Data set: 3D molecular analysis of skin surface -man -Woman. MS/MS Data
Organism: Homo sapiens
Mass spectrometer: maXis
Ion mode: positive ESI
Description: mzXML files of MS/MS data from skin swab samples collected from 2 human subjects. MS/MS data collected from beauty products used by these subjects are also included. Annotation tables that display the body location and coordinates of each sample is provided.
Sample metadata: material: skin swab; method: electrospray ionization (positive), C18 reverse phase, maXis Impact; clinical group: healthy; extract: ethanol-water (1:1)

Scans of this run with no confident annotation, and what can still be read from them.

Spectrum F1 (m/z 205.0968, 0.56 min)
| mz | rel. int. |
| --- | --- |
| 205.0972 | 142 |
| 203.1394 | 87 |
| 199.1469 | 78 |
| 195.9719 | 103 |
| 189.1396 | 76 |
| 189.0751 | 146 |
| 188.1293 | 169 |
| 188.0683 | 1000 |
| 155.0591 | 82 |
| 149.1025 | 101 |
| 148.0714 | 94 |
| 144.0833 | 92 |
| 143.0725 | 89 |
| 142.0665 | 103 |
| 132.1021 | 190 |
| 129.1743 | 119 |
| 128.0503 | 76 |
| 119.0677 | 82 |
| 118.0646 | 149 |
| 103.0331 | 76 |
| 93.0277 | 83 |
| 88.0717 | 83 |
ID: Ion formula C11H13N2O2+; adduct and structure open.

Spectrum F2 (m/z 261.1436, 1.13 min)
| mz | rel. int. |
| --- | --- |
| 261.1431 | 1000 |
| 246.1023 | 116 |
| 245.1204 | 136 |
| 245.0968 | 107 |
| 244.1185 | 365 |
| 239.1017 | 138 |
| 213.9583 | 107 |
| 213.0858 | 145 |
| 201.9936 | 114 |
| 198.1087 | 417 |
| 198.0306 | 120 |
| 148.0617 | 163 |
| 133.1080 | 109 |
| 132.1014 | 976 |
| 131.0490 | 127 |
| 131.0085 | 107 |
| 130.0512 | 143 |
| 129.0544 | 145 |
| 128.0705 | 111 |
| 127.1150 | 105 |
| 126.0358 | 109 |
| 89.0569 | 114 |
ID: [M+H]+ of C11H20N2O5; a weak lead is gamma-Glutamylleucine, CC(C)CC(NC(=O)CCC(N)C(=O)O)C(=O)O or something close to it.

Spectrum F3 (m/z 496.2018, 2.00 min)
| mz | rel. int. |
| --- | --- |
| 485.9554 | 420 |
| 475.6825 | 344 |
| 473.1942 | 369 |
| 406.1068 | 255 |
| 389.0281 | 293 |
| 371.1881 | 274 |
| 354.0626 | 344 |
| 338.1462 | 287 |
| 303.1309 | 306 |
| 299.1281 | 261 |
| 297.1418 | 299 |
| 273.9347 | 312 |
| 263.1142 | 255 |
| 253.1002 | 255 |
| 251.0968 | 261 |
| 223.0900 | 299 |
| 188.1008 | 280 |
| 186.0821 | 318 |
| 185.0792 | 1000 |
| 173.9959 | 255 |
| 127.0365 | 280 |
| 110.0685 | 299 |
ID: Best ion formula, uncertain: C20H34NO13+. A better scan would help confirm this.

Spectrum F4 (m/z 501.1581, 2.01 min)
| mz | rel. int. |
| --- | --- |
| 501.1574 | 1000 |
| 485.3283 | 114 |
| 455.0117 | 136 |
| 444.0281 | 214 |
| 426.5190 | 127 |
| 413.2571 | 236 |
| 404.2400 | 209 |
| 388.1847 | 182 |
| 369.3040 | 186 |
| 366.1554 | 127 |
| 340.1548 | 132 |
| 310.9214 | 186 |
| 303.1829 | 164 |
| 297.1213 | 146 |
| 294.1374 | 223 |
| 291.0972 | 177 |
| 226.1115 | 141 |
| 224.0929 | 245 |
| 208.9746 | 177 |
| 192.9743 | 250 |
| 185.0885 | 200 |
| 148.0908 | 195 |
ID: Best ion formula, uncertain: C20H30NaO13+. Another ion of the same compound would help confirm this. Much of the strong signal is not assigned to this ion.

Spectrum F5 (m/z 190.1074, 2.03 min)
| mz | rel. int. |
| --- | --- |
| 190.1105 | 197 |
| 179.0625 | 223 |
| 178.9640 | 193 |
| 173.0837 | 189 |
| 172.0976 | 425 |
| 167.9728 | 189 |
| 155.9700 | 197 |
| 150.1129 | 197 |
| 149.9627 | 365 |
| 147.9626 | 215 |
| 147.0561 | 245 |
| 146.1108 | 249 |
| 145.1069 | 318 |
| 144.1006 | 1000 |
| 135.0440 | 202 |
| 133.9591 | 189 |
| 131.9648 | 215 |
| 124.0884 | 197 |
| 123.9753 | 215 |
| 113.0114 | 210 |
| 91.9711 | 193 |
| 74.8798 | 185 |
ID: Best ion formula, uncertain: C8H16NO4+. Much of the strong signal is not assigned to this ion.

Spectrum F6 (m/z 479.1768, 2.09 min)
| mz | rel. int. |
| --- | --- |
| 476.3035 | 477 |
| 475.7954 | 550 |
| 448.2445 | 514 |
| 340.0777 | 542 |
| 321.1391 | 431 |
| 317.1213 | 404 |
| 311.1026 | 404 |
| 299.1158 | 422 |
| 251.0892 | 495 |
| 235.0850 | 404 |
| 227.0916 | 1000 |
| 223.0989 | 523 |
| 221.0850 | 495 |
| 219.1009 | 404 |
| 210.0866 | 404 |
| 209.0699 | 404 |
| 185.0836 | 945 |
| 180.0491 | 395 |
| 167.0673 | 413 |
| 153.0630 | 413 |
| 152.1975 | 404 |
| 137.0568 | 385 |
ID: Best ion formula, uncertain: C20H31O13+. Another ion of the same compound would help confirm this. Much of the strong signal is not assigned to this ion.

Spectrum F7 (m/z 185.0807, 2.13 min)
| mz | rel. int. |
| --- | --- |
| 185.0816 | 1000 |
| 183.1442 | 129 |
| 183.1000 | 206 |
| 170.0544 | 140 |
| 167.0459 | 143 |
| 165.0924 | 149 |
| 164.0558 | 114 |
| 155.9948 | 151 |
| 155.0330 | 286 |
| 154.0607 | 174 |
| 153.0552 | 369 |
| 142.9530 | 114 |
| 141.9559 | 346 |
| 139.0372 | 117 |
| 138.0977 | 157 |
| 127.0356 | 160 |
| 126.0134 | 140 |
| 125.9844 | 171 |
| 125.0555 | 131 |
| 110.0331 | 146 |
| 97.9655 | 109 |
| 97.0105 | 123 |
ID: Best ion formula, uncertain: C9H13O4+. Much of the strong signal is not assigned to this ion.

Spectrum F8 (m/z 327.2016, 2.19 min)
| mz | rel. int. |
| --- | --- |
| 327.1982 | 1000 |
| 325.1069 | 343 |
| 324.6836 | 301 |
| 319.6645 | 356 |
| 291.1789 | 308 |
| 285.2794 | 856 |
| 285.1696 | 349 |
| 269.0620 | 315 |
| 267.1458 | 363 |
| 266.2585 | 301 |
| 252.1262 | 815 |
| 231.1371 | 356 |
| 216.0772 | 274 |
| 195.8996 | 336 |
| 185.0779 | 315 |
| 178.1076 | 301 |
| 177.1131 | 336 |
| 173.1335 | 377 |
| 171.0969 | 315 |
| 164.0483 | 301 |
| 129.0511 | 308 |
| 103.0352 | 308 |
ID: Best ion formula, uncertain: C14H31O8+. A better scan would help confirm this. Much of the strong signal is not assigned to this ion.

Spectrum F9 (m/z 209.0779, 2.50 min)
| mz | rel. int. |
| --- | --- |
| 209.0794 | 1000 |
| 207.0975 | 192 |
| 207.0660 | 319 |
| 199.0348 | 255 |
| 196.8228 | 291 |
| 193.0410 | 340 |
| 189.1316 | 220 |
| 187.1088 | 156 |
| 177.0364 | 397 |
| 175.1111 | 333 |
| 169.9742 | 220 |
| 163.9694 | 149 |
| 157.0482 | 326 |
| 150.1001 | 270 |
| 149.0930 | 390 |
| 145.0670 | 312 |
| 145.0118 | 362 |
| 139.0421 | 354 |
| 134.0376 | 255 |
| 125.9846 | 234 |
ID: Best ion formula, uncertain: C9H14NaO4+. Another ion of the same compound would help confirm this. Much of the strong signal is not assigned to this ion.

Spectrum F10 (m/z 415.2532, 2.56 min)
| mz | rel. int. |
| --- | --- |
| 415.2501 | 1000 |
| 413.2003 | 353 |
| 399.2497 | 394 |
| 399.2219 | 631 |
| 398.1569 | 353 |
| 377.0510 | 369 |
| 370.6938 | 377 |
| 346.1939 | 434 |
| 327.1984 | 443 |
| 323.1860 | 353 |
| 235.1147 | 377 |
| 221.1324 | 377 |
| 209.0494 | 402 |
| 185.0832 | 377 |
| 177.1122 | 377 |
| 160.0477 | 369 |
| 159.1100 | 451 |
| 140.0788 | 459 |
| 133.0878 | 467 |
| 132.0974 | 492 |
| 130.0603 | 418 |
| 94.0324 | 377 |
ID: Best ion formula, uncertain: C18H39O10+. Another ion of the same compound would help confirm this. Much of the strong signal is not assigned to this ion.

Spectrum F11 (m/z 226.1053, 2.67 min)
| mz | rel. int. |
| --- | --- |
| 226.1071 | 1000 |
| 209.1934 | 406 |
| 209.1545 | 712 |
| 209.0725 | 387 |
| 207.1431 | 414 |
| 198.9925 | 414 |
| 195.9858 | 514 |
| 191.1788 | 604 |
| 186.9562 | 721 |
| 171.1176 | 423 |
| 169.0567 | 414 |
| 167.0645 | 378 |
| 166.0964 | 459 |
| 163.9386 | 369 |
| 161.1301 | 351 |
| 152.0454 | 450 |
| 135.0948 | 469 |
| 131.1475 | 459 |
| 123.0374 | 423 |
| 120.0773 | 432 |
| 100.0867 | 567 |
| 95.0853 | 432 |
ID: Best ion formula, uncertain: C9H17NNaO4+. Another ion of the same compound would help confirm this. Much of the strong signal is not assigned to this ion.

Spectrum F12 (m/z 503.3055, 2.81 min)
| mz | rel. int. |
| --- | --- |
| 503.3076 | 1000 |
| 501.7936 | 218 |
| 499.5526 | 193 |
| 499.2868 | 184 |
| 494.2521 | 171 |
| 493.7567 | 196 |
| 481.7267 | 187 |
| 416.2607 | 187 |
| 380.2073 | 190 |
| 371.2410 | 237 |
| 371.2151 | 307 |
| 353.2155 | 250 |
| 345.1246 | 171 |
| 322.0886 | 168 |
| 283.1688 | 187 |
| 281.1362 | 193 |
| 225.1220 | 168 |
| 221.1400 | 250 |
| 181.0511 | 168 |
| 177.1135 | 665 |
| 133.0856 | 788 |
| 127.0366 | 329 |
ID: [M+H]+ of C22H46O12, probably undecaethylene glycol, OCCOCCOCCOCCOCCOCCOCCOCCOCCOCCOCCO. Much of the strong signal is not assigned to this ion.

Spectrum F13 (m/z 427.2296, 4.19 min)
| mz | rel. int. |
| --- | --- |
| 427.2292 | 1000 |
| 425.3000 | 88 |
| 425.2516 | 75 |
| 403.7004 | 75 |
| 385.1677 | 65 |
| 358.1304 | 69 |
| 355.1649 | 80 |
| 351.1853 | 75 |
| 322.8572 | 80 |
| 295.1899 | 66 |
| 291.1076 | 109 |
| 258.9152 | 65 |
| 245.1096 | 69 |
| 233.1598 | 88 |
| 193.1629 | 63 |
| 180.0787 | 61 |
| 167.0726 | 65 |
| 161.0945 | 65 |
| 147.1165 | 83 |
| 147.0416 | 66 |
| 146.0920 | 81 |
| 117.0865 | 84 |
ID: Ion formula C20H36NaO8+; adduct and structure open. Another ion of the same compound would help confirm this.

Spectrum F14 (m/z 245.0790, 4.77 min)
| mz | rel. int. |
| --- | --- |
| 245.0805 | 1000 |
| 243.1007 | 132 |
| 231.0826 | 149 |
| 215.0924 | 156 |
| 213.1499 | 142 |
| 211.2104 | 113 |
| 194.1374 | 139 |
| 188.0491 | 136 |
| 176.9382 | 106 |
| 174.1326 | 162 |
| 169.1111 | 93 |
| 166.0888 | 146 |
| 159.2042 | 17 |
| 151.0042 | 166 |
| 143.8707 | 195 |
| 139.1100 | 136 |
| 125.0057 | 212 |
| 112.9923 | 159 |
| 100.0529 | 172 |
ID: Best ion formula, uncertain: C12H14NaO4+. Another ion of the same compound would help confirm this. Much of the strong signal is not assigned to this ion.

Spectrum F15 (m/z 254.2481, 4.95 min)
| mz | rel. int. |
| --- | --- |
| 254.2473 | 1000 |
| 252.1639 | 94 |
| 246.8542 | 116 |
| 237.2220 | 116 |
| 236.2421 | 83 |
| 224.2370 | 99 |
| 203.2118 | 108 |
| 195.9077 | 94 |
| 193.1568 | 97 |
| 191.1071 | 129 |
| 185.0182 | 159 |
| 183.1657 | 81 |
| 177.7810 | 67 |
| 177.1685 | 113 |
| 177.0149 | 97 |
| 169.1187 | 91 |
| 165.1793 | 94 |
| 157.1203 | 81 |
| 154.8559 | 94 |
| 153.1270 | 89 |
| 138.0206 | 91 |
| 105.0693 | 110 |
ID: Best ion formula, uncertain: C16H32NO+. Another ion of the same compound would help confirm this.

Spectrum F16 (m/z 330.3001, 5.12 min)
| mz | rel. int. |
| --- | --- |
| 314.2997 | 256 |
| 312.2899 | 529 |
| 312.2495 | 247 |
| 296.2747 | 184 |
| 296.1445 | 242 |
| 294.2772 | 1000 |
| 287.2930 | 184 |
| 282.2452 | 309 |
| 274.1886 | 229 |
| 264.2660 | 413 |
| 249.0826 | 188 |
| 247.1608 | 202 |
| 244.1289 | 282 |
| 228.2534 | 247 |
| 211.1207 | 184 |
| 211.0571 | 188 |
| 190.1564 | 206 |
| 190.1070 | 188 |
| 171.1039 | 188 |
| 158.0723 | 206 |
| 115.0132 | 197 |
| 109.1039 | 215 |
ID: Best ion formula, uncertain: C19H40NO3+. Much of the strong signal is not assigned to this ion.

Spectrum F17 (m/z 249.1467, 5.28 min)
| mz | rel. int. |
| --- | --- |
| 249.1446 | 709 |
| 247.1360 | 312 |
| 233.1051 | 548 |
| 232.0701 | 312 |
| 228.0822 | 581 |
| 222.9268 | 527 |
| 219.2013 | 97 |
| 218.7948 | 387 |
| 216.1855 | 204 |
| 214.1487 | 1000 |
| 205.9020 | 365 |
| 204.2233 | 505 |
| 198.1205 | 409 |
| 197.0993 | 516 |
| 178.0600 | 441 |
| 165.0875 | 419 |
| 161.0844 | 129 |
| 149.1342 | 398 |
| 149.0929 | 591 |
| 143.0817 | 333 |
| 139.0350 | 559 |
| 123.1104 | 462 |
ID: Best ion formula, uncertain: C13H22NaO3+. Another ion of the same compound would help confirm this. Much of the strong signal is not assigned to this ion.

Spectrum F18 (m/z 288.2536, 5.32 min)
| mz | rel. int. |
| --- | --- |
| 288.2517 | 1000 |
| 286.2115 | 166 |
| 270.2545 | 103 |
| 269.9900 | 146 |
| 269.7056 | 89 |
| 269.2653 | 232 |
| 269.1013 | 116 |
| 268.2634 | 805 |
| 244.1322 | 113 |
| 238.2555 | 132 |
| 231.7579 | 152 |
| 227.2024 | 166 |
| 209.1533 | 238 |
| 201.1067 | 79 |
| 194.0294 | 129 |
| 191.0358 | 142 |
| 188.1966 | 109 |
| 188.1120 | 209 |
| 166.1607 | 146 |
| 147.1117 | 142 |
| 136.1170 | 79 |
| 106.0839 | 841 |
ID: Best ion formula, uncertain: C16H34NO3+. Much of the strong signal is not assigned to this ion.

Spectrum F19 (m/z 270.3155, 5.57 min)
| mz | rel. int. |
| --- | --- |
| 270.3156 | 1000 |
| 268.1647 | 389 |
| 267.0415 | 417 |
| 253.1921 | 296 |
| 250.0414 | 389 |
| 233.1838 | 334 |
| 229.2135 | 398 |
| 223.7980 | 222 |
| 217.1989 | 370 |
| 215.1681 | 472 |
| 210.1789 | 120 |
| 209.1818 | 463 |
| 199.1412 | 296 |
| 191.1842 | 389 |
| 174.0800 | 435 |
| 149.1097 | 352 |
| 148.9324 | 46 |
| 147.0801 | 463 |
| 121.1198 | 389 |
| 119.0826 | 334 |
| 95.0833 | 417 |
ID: Best ion formula, uncertain: C18H40N+. Much of the strong signal is not assigned to this ion.

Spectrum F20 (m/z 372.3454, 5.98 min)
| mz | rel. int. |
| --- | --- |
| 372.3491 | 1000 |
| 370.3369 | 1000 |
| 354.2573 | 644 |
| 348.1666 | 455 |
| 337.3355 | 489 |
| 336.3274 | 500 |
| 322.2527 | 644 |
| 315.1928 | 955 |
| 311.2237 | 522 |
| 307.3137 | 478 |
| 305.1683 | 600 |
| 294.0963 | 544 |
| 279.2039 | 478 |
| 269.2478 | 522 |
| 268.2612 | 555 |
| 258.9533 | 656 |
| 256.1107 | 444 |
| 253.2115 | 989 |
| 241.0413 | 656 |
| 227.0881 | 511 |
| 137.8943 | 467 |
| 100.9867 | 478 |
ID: Best ion formula, uncertain: C22H46NO3+. A better scan would help confirm this. Much of the strong signal is not assigned to this ion.

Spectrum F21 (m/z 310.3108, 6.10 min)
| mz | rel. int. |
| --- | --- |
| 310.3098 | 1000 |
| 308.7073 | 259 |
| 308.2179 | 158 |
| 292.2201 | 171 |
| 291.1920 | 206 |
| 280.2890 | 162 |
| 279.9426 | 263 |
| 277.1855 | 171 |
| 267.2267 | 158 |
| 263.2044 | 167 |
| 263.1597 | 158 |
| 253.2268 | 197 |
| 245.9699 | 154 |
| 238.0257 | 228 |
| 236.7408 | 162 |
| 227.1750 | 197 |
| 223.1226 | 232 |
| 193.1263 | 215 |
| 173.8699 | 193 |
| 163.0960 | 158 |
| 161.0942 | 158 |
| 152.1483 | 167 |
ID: Best ion formula, uncertain: C20H40NO+. Another ion of the same compound would help confirm this. Much of the strong signal is not assigned to this ion.

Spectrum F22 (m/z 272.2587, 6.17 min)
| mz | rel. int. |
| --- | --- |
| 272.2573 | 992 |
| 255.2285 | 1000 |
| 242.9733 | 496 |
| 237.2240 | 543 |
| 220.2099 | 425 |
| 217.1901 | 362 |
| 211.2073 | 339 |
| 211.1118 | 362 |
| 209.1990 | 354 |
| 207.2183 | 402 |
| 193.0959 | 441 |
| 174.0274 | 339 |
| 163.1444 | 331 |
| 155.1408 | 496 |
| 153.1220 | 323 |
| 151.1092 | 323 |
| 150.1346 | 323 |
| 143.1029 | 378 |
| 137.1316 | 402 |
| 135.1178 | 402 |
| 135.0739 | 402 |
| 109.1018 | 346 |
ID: Best ion formula, uncertain: C16H34NO2+. Much of the strong signal is not assigned to this ion.
